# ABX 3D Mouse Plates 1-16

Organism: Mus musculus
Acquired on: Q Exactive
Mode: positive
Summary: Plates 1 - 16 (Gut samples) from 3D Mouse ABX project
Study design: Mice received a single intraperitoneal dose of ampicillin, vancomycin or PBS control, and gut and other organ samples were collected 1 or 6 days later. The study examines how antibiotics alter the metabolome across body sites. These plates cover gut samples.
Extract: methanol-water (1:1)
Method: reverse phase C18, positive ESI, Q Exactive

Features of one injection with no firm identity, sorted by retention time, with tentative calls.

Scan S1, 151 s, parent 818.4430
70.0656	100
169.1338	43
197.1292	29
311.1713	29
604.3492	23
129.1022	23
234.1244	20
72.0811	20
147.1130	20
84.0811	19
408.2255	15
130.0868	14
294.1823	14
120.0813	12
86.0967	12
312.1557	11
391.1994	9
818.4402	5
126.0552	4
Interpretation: [M+H]+ of C38H59N9O11; a weak lead is CC(C)C(N)C(=O)NC(CC(=O)O)C(=O)N1CCCC1C(=O)NC(C(=O)NC(CC(N)=O)C(=O)NC(Cc1ccccc1)C(=O)NC(CCCCN)C(=O)O)C(C)C or something close to it. Confidence 0.62.
Chance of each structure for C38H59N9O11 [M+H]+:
- CC(C)C(N)C(=O)NC(CC(=O)O)C(=O)N1CCCC1C(=O)NC(C(=O)NC(CC(N)=O)C(=O)NC(Cc1ccccc1)C(=O)NC(CCCCN)C(=O)O)C(C)C: 0.62
- not listed: 0.38
Peaks:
- 70.0656 = C4H8N+
- 72.0811 = C4H10N+
- 84.0811 = C5H10N+
- 86.0967 = C5H12N+
- 120.0813 = C8H10N+
- 126.0552 = C6H8NO2+
- 129.1022 = C6H13N2O+
- 130.0868 = C6H12NO2+
- 147.1130 = C6H15N2O2+
- 169.1338 = C9H17N2O+
- 197.1292 = C10H17N2O2+
- 234.1244 = C12H16N3O2+
- 294.1823 = C15H24N3O3+
- 818.4402 = C38H60N9O11+ precursor

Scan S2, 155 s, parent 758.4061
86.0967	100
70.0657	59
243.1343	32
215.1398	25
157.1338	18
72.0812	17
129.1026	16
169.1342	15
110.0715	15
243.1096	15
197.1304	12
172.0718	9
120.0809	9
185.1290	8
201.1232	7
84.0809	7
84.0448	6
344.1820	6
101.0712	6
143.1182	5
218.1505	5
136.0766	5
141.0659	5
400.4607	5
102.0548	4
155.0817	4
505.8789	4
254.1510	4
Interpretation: Ion C32H56N9O12+, likely [M+H]+ of C32H55N9O12; structure open. Confidence 0.79.
Peaks:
- 70.0657 = C4H8N+
- 72.0812 = C4H10N+
- 84.0448 = C4H6NO+
- 84.0809 = C5H10N+
- 86.0967 = C5H12N+
- 101.0712 = C4H9N2O+
- 102.0548 = C4H8NO2+
- 110.0715 = C5H8N3+
- 120.0809 = C8H10N+
- 129.1026 = C6H13N2O+
- 136.0766 = C8H10NO+
- 141.0659 = C6H9N2O2+
- 143.1182 = C7H15N2O+
- 155.0817 = C7H11N2O2+
- 157.1338 = C8H17N2O+
- 169.1342 = C9H17N2O+
- 172.0718 = C6H10N3O3+
- 185.1290 = C9H17N2O2+
- 201.1232 = C9H17N2O3+
- 215.1398 = C10H19N2O3+
- 218.1505 = C9H20N3O3+
- 243.1343 = C11H19N2O4+
- 254.1510 = C12H20N3O3+

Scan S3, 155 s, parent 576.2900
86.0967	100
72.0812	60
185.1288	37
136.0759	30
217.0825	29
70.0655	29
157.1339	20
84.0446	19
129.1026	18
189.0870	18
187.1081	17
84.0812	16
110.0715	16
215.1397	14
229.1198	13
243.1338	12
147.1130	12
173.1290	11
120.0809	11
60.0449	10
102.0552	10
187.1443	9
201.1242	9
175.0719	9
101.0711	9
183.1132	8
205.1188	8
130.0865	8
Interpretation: Ion C24H42N5O11+, likely [M+H]+ of C24H41N5O11; structure open. Likely class: Carboxylic acids and derivatives. This scan alone may not settle the call. Confidence 0.89.
Peaks:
- 60.0449 = C2H6NO+
- 70.0655 = C4H8N+
- 72.0812 = C4H10N+
- 84.0446 = C4H6NO+
- 84.0812 = C5H10N+
- 86.0967 = C5H12N+
- 101.0711 = C4H9N2O+
- 102.0552 = C4H8NO2+
- 110.0715 = C5H8N3+
- 120.0809 = C8H10N+
- 129.1026 = C6H13N2O+
- 130.0865 = C6H12NO2+
- 136.0759 = C8H10NO+
- 147.1130 = C6H15N2O2+
- 157.1339 = C8H17N2O+
- 173.1290 = C8H17N2O2+
- 175.0719 = C6H11N2O4+
- 183.1132 = C9H15N2O2+
- 185.1288 = C9H17N2O2+
- 187.1081 = C8H15N2O3+
- 187.1443 = C9H19N2O2+
- 189.0870 = C7H13N2O4+
- 201.1242 = C9H17N2O3+
- 205.1188 = C8H17N2O4+
- 215.1397 = C10H19N2O3+
- 217.0825 = C8H13N2O5+
- 229.1198 = C10H17N2O4+
- 243.1338 = C11H19N2O4+

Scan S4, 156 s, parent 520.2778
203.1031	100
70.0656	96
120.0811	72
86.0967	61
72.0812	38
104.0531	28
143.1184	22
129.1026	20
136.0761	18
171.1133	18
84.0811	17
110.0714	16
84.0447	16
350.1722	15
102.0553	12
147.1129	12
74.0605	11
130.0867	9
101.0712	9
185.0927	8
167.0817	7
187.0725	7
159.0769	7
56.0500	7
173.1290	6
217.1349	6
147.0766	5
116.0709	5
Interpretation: Ion C25H38N5O7+, likely [M+H]+ of C25H37N5O7; structure open. Confidence 0.75.
Peaks:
- 56.0500 = C3H6N+
- 70.0656 = C4H8N+
- 72.0812 = C4H10N+
- 74.0605 = C3H8NO+
- 84.0447 = C4H6NO+
- 84.0811 = C5H10N+
- 86.0967 = C5H12N+
- 101.0712 = C4H9N2O+
- 102.0553 = C4H8NO2+
- 110.0714 = C5H8N3+
- 116.0709 = C5H10NO2+
- 120.0811 = C8H10N+
- 129.1026 = C6H13N2O+
- 130.0867 = C6H12NO2+
- 136.0761 = C8H10NO+
- 143.1184 = C7H15N2O+
- 147.0766 = C5H11N2O3+
- 147.1129 = C6H15N2O2+
- 159.0769 = C6H11N2O3+
- 167.0817 = C8H11N2O2+
- 171.1133 = C8H15N2O2+
- 173.1290 = C8H17N2O2+
- 185.0927 = C8H13N2O3+
- 187.0725 = C7H11N2O4+
- 203.1031 = C8H15N2O4+
- 217.1349 = C13H17N2O+
- 350.1722 = C17H24N3O5+

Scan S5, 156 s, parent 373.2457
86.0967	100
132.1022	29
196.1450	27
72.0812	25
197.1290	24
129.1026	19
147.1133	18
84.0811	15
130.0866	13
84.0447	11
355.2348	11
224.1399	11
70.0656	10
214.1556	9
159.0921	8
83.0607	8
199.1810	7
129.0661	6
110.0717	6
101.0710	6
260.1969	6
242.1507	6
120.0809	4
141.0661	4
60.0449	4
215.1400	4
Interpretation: [M+H]+ of C17H32N4O5; a weak lead is Gln-Leu-Ile, CCC(C)C(NC(=O)C(CC(C)C)NC(=O)C(N)CCC(N)=O)C(=O)O or something close to it. Confidence 0.52.
Chance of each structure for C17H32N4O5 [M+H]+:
- Gln-Ile-Leu, CCC(C)C(NC(=O)C(N)CCC(N)=O)C(=O)NC(CC(C)C)C(=O)O: 0.08
- Gln-Leu-Ile, CCC(C)C(NC(=O)C(CC(C)C)NC(=O)C(N)CCC(N)=O)C(=O)O: 0.05
- Gln-Leu-Leu, CC(C)CC(NC(=O)C(CC(C)C)NC(=O)C(N)CCC(N)=O)C(=O)O: 0.05
- not listed: 0.82
Peaks:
- 60.0449 = C2H6NO+
- 70.0656 = C4H8N+
- 72.0812 = C4H10N+
- 83.0607 = C4H7N2+
- 84.0447 = C4H6NO+
- 84.0811 = C5H10N+
- 86.0967 = C5H12N+
- 101.0710 = C4H9N2O+
- 110.0717 = C5H8N3+
- 120.0809 = C8H10N+
- 129.0661 = C5H9N2O2+
- 129.1026 = C6H13N2O+
- 130.0866 = C6H12NO2+
- 132.1022 = C6H14NO2+
- 141.0661 = C6H9N2O2+
- 147.1133 = C6H15N2O2+
- 159.0921 = C10H11N2+
- 196.1450 = C10H18N3O+
- 197.1290 = C10H17N2O2+
- 199.1810 = C11H23N2O+
- 214.1556 = C10H20N3O2+
- 215.1400 = C10H19N2O3+
- 224.1399 = C11H18N3O2+
- 242.1507 = C11H20N3O3+
- 260.1969 = C12H26N3O3+
- 355.2348 = C17H31N4O4+ (H2O lost)

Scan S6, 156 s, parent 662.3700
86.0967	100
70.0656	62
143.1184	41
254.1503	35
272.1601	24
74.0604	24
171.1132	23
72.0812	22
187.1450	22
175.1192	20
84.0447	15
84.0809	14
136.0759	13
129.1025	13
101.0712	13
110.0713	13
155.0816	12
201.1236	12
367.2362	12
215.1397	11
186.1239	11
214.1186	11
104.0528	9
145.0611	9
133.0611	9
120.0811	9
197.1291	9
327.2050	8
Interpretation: Ion formula probably C28H52N7O11+. Confidence 0.56.
Peaks:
- 70.0656 = C4H8N+
- 72.0812 = C4H10N+
- 74.0604 = C3H8NO+
- 84.0447 = C4H6NO+
- 84.0809 = C5H10N+
- 86.0967 = C5H12N+
- 101.0712 = C4H9N2O+
- 110.0713 = C5H8N3+
- 120.0811 = C8H10N+
- 129.1025 = C6H13N2O+
- 133.0611 = C4H9N2O3+
- 136.0759 = C8H10NO+
- 143.1184 = C7H15N2O+
- 145.0611 = C5H9N2O3+
- 155.0816 = C7H11N2O2+
- 171.1132 = C8H15N2O2+
- 175.1192 = C6H15N4O2+
- 186.1239 = C8H16N3O2+
- 187.1450 = C9H19N2O2+
- 197.1291 = C10H17N2O2+
- 201.1236 = C9H17N2O3+
- 214.1186 = C9H16N3O3+
- 215.1397 = C10H19N2O3+
- 254.1503 = C12H20N3O3+
- 272.1601 = C12H22N3O4+

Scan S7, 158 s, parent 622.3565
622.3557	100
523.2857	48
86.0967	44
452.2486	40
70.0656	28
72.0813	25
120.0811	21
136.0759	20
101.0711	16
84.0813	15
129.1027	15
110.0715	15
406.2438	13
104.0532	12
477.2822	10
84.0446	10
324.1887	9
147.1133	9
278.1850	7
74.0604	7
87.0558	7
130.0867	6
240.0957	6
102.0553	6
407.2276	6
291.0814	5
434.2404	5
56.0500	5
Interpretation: Fragments with one fitting formula: 147.1133 C6H15N2O2+, 130.0867 C6H12NO2+, 129.1027 C6H13N2O+, 120.0811 C8H10N+, 110.0715 C5H8N3+, 102.0553 C4H8NO2+, 101.0711 C4H9N2O+, 87.0558 C3H7N2O+, 86.0967 C5H12N+, 84.0813 C5H10N+, 84.0446 C4H6NO+, 74.0604 C3H8NO+, 72.0813 C4H10N+, 70.0656 C4H8N+, 56.0500 C3H6N+. Formula: undetermined. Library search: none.

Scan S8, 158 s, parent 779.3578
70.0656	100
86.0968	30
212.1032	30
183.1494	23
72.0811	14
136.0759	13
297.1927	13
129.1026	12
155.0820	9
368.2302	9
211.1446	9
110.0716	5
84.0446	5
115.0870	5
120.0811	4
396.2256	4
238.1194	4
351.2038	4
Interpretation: Ion formula probably C34H51N8O13+. Confidence 0.81.
Peaks:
- 70.0656 = C4H8N+
- 72.0811 = C4H10N+
- 84.0446 = C4H6NO+
- 86.0968 = C5H12N+
- 110.0716 = C5H8N3+
- 115.0870 = C5H11N2O+
- 120.0811 = C8H10N+
- 129.1026 = C6H13N2O+
- 136.0759 = C8H10NO+
- 155.0820 = C7H11N2O2+
- 183.1494 = C10H19N2O+
- 211.1446 = C11H19N2O2+
- 212.1032 = C9H14N3O3+
- 238.1194 = C11H16N3O3+

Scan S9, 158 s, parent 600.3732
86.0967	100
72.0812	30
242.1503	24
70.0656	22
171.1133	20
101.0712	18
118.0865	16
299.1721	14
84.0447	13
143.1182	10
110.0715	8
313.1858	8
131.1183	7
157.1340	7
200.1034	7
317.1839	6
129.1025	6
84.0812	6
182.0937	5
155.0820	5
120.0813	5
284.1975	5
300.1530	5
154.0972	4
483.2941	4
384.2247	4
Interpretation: Ion C27H50N7O8+, likely [M+H]+ of C27H49N7O8; structure open. Confidence 0.75.
Peaks:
- 70.0656 = C4H8N+
- 72.0812 = C4H10N+
- 84.0447 = C4H6NO+
- 84.0812 = C5H10N+
- 86.0967 = C5H12N+
- 101.0712 = C4H9N2O+
- 110.0715 = C5H8N3+
- 118.0865 = C5H12NO2+
- 120.0813 = C8H10N+
- 129.1025 = C6H13N2O+
- 131.1183 = C6H15N2O+
- 143.1182 = C7H15N2O+
- 154.0972 = C7H12N3O+
- 155.0820 = C7H11N2O2+
- 157.1340 = C8H17N2O+
- 171.1133 = C8H15N2O2+
- 182.0937 = C8H12N3O2+
- 200.1034 = C8H14N3O3+
- 242.1503 = C11H20N3O3+
- 284.1975 = C14H26N3O3+
- 300.1530 = C8H22N5O7+
- 313.1858 = C13H29O8+
- 384.2247 = C17H30N5O5+

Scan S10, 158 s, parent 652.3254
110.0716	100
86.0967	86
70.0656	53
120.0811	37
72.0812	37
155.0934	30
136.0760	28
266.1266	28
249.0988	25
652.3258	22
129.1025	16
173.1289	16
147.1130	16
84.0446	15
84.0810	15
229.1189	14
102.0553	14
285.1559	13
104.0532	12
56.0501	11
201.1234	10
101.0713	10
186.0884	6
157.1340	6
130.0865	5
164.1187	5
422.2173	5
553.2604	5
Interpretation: Fragments with one fitting formula: 157.1340 C8H17N2O+, 147.1130 C6H15N2O2+, 136.0760 C8H10NO+, 130.0865 C6H12NO2+, 129.1025 C6H13N2O+, 120.0811 C8H10N+, 102.0553 C4H8NO2+, 101.0713 C4H9N2O+, 86.0967 C5H12N+, 84.0810 C5H10N+, 84.0446 C4H6NO+, 72.0812 C4H10N+, 70.0656 C4H8N+, 56.0501 C3H6N+. Formula: undetermined. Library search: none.

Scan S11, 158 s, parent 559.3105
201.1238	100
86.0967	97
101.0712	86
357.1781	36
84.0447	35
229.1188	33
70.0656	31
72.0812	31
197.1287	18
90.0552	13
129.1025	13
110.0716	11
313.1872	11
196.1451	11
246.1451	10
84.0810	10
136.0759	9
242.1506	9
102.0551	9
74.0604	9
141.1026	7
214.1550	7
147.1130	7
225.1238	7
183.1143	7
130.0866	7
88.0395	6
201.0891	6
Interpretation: Ion C24H43N6O9+, likely [M+H]+ of C24H42N6O9; structure open. Confidence 0.81.
Chance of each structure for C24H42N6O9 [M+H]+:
- CC(C)CC(NC(=O)C(N)CC(=O)O)C(=O)NC(CCC(N)=O)C(=O)NC(CC(C)C)C(=O)NC(C)C(=O)O (in silico): 0.10
- not listed: 0.90
Peaks:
- 70.0656 = C4H8N+
- 72.0812 = C4H10N+
- 74.0604 = C3H8NO+
- 84.0447 = C4H6NO+
- 84.0810 = C5H10N+
- 86.0967 = C5H12N+
- 88.0395 = C3H6NO2+
- 90.0552 = C3H8NO2+
- 101.0712 = C4H9N2O+
- 102.0551 = C4H8NO2+
- 110.0716 = C5H8N3+
- 129.1025 = C6H13N2O+
- 130.0866 = C6H12NO2+
- 136.0759 = C8H10NO+
- 141.1026 = C7H13N2O+
- 147.1130 = C6H15N2O2+
- 196.1451 = C10H18N3O+
- 197.1287 = C10H17N2O2+
- 201.0891 = C9H9N6+
- 201.1238 = C9H17N2O3+
- 214.1550 = C10H20N3O2+
- 225.1238 = C11H17N2O3+
- 229.1188 = C10H17N2O4+
- 242.1506 = C11H20N3O3+
- 246.1451 = C10H20N3O4+
- 357.1781 = C15H25N4O6+

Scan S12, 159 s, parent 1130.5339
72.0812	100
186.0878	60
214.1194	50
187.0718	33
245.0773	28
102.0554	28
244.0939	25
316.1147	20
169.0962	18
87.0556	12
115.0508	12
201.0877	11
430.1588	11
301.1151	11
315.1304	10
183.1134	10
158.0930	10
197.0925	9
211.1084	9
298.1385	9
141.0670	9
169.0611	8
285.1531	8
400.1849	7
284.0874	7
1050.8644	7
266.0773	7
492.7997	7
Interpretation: Fragments with one fitting formula: 169.0611 C7H9N2O3+, 102.0554 C4H8NO2+, 87.0556 C3H7N2O+, 72.0812 C4H10N+. Formula: undetermined. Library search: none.

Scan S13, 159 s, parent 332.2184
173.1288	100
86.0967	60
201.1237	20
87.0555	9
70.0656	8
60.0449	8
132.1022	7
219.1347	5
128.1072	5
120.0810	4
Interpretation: [M+H]+ of C15H29N3O5; a weak lead is Ser-Ile-Leu, CCC(C)C(NC(=O)C(N)CO)C(=O)NC(CC(C)C)C(=O)O or something close to it. Likely class: Carboxylic acids and derivatives. Confidence 0.51.
Chance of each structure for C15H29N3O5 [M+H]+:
- Ser-Ile-Ile, CCC(C)C(NC(=O)C(NC(=O)C(N)CO)C(C)CC)C(=O)O: 0.16
- Ser-Ile-Leu, CCC(C)C(NC(=O)C(N)CO)C(=O)NC(CC(C)C)C(=O)O: 0.10
- Ser-Leu-Leu, CC(C)CC(NC(=O)C(CC(C)C)NC(=O)C(N)CO)C(=O)O: 0.04
- Ser-Leu-Ile, CCC(C)C(NC(=O)C(CC(C)C)NC(=O)C(N)CO)C(=O)O: 0.04
- not listed: 0.66
Peaks:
- 60.0449 = C2H6NO+
- 70.0656 = C4H8N+
- 86.0967 = C5H12N+
- 87.0555 = C3H7N2O+
- 120.0810 = C8H10N+
- 128.1072 = C7H14NO+
- 132.1022 = C6H14NO2+
- 173.1288 = C8H17N2O2+
- 201.1237 = C9H17N2O3+
- 219.1347 = C9H19N2O4+

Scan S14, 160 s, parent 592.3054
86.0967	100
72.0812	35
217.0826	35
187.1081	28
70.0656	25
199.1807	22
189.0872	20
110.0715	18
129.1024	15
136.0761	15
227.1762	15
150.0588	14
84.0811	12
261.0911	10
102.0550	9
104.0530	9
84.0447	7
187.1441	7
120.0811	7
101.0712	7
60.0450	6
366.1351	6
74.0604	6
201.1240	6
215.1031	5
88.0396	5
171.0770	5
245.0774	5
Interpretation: Ion formula probably C25H43N7NaO8+. Another ion of the same compound would help confirm this. Confidence 0.78.
Peaks:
- 60.0450 = C2H6NO+
- 70.0656 = C4H8N+
- 72.0812 = C4H10N+
- 74.0604 = C3H8NO+
- 84.0447 = C4H6NO+
- 84.0811 = C5H10N+
- 86.0967 = C5H12N+
- 88.0396 = C3H6NO2+
- 101.0712 = C4H9N2O+
- 102.0550 = C4H8NO2+
- 110.0715 = C5H8N3+
- 120.0811 = C8H10N+
- 129.1024 = C6H13N2O+
- 136.0761 = C8H10NO+
- 171.0770 = C7H11N2O3+
- 187.1081 = C8H15N2O3+
- 187.1441 = C9H19N2O2+
- 199.1807 = C11H23N2O+
- 201.1240 = C9H17N2O3+
- 227.1762 = C12H23N2O2+
- 366.1351 = C8H21N7NaO8+

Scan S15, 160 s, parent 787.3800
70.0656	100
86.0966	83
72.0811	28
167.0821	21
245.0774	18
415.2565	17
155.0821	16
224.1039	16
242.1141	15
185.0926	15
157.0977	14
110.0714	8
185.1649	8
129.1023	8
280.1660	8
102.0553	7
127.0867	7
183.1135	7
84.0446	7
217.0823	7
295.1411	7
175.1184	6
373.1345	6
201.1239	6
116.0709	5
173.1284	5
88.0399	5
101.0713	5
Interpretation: Ion formula probably C33H55N8O14+. Likely class: Polypeptides. Confidence 0.76.
Peaks:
- 70.0656 = C4H8N+
- 72.0811 = C4H10N+
- 84.0446 = C4H6NO+
- 86.0966 = C5H12N+
- 88.0399 = C3H6NO2+
- 101.0713 = C4H9N2O+
- 102.0553 = C4H8NO2+
- 110.0714 = C5H8N3+
- 116.0709 = C5H10NO2+
- 127.0867 = C6H11N2O+
- 129.1023 = C6H13N2O+
- 155.0821 = C7H11N2O2+
- 157.0977 = C7H13N2O2+
- 167.0821 = C8H11N2O2+
- 173.1284 = C8H17N2O2+
- 175.1184 = C6H15N4O2+
- 183.1135 = C9H15N2O2+
- 185.0926 = C8H13N2O3+
- 185.1649 = C10H21N2O+
- 201.1239 = C9H17N2O3+
- 217.0823 = C8H13N2O5+
- 224.1039 = C10H14N3O3+
- 280.1660 = C14H22N3O3+

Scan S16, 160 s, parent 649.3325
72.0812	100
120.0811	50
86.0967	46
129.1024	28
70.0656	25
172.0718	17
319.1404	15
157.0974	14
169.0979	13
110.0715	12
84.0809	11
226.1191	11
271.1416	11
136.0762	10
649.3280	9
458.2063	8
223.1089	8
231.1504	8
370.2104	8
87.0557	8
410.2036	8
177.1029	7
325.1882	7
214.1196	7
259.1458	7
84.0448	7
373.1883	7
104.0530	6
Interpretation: Ion C29H45N8O9+, likely [M+H]+ of C29H44N8O9; structure open. Confidence 0.84.
Peaks:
- 70.0656 = C4H8N+
- 72.0812 = C4H10N+
- 84.0448 = C4H6NO+
- 84.0809 = C5H10N+
- 86.0967 = C5H12N+
- 87.0557 = C3H7N2O+
- 110.0715 = C5H8N3+
- 120.0811 = C8H10N+
- 129.1024 = C6H13N2O+
- 136.0762 = C8H10NO+
- 157.0974 = C7H13N2O2+
- 169.0979 = C8H13N2O2+
- 172.0718 = C6H10N3O3+
- 177.1029 = C10H13N2O+
- 214.1196 = C9H16N3O3+
- 223.1089 = C11H15N2O3+
- 226.1191 = C10H16N3O3+
- 231.1504 = C14H19N2O+
- 259.1458 = C15H19N2O2+
- 370.2104 = C16H28N5O5+
- 410.2036 = C18H28N5O6+
- 649.3280 = C29H45N8O9+ precursor

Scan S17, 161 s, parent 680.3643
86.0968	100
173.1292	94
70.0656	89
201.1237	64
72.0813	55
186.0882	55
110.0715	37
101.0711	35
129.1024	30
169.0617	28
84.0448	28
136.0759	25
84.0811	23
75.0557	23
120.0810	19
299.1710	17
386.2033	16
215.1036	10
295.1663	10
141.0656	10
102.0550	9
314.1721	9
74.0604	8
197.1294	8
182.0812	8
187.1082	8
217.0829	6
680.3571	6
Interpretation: Ion formula probably C31H50N7O10+. Confidence 0.69.
Peaks:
- 70.0656 = C4H8N+
- 72.0813 = C4H10N+
- 74.0604 = C3H8NO+
- 75.0557 = C2H7N2O+
- 84.0448 = C4H6NO+
- 84.0811 = C5H10N+
- 86.0968 = C5H12N+
- 101.0711 = C4H9N2O+
- 102.0550 = C4H8NO2+
- 110.0715 = C5H8N3+
- 120.0810 = C8H10N+
- 129.1024 = C6H13N2O+
- 136.0759 = C8H10NO+
- 141.0656 = C6H9N2O2+
- 169.0617 = C7H9N2O3+
- 173.1292 = C8H17N2O2+
- 182.0812 = C9H12NO3+
- 186.0882 = C7H12N3O3+
- 187.1082 = C8H15N2O3+
- 197.1294 = C10H17N2O2+
- 201.1237 = C9H17N2O3+
- 680.3571 = C31H50N7O10+ precursor

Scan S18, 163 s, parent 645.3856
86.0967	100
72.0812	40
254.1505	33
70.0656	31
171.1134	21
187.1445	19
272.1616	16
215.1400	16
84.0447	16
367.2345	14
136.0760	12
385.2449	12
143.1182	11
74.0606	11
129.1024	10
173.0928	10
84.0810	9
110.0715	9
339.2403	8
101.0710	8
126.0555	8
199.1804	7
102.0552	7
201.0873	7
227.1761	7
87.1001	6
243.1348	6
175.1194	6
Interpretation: Ion C29H53N6O10+, likely [M+H]+ of C29H52N6O10; structure open. Confidence 0.75.
Peaks:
- 70.0656 = C4H8N+
- 72.0812 = C4H10N+
- 74.0606 = C3H8NO+
- 84.0447 = C4H6NO+
- 84.0810 = C5H10N+
- 86.0967 = C5H12N+
- 101.0710 = C4H9N2O+
- 102.0552 = C4H8NO2+
- 110.0715 = C5H8N3+
- 126.0555 = C6H8NO2+
- 129.1024 = C6H13N2O+
- 136.0760 = C8H10NO+
- 143.1182 = C7H15N2O+
- 171.1134 = C8H15N2O2+
- 173.0928 = C7H13N2O3+
- 175.1194 = C6H15N4O2+
- 187.1445 = C9H19N2O2+
- 199.1804 = C11H23N2O+
- 201.0873 = C8H13N2O4+
- 215.1400 = C10H19N2O3+
- 227.1761 = C12H23N2O2+
- 254.1505 = C12H20N3O3+
- 272.1616 = C12H22N3O4+

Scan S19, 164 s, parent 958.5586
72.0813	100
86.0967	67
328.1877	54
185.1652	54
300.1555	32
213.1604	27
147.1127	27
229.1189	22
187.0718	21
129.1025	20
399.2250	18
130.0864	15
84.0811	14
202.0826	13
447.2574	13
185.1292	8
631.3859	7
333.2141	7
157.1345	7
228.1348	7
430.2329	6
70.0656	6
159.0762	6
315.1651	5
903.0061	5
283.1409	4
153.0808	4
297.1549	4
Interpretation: Ion C42H76N11O14+, likely [M+H]+ of C42H75N11O14; structure open. Confidence 0.88.
Peaks:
- 70.0656 = C4H8N+
- 72.0813 = C4H10N+
- 84.0811 = C5H10N+
- 86.0967 = C5H12N+
- 129.1025 = C6H13N2O+
- 130.0864 = C6H12NO2+
- 147.1127 = C6H15N2O2+
- 157.1345 = C8H17N2O+
- 159.0762 = C6H11N2O3+
- 185.1292 = C9H17N2O2+
- 185.1652 = C10H21N2O+
- 187.0718 = C7H11N2O4+
- 202.0826 = C7H12N3O4+
- 213.1604 = C11H21N2O2+
- 228.1348 = C10H18N3O3+
- 300.1555 = C13H22N3O5+
